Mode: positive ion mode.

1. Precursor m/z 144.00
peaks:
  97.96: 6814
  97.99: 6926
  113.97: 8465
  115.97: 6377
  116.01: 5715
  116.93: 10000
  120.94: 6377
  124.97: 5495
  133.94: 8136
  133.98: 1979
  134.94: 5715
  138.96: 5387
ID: Reads as inorganic or metal-containing ion. Confidence 0.65. Elutes at 1.1 min.

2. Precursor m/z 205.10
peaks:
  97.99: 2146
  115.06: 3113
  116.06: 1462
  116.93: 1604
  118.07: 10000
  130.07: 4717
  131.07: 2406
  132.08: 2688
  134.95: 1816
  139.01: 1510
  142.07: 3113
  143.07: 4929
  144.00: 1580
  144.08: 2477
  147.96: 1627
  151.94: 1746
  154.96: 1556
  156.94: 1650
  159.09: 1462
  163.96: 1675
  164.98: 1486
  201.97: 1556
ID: Tentative composition C11H13N2O2+. This scan alone may not settle the call. Elutes at 1.2 min.

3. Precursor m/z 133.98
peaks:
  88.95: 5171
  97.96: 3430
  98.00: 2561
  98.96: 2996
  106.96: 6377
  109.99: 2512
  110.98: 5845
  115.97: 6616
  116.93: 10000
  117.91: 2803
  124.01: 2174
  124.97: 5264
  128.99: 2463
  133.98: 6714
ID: Reads as inorganic or metal-containing ion. Confidence 0.80. Elutes at 1.1 min.

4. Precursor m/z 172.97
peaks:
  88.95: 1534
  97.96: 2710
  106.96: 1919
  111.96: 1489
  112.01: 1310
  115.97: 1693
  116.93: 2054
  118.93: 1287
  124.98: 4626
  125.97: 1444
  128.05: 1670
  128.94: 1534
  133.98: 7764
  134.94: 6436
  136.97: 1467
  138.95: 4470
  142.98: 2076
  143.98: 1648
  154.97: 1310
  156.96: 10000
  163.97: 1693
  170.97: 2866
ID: Reads as inorganic or metal-containing ion. Confidence 0.65. Elutes at 1.2 min.

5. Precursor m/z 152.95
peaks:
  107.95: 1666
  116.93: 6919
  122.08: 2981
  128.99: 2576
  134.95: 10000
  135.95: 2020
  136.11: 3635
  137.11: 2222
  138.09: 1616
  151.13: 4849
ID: Tentative composition C3H6BrO2+. Elutes at 1.1 min.

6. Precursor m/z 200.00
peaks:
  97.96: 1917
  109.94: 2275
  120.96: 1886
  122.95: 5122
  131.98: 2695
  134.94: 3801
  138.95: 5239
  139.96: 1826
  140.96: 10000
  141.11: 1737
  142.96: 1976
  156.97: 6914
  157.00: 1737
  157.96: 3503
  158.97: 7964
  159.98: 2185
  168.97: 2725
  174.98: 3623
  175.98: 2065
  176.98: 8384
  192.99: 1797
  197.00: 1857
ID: Reads as inorganic or metal-containing ion. Confidence 0.65. Elutes at 1.1 min.

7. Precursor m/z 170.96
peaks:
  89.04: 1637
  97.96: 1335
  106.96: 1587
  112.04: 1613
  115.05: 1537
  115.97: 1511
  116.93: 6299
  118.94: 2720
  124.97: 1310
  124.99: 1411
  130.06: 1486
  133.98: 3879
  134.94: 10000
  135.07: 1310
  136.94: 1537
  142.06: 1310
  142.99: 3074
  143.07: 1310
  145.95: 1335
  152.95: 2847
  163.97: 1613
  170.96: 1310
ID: Reads as inorganic or metal-containing ion. Confidence 0.65. Elutes at 1.2 min.

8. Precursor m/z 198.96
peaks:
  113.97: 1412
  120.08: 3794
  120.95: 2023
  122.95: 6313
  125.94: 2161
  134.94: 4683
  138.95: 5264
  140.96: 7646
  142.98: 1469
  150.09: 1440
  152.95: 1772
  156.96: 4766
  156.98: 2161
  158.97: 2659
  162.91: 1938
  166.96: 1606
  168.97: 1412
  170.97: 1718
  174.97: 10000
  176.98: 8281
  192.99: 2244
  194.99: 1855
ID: Reads as inorganic or metal-containing ion. Confidence 0.80. Elutes at 1.1 min.

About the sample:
Organism: Homo sapiens
MS platform: maXis
Study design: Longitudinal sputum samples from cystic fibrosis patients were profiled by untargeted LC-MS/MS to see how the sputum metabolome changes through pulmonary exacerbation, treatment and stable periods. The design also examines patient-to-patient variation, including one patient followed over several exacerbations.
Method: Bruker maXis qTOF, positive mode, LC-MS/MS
Material: sputum
Clinical group: cystic fibrosis
Extract: ethyl acetate then methanol
Dataset: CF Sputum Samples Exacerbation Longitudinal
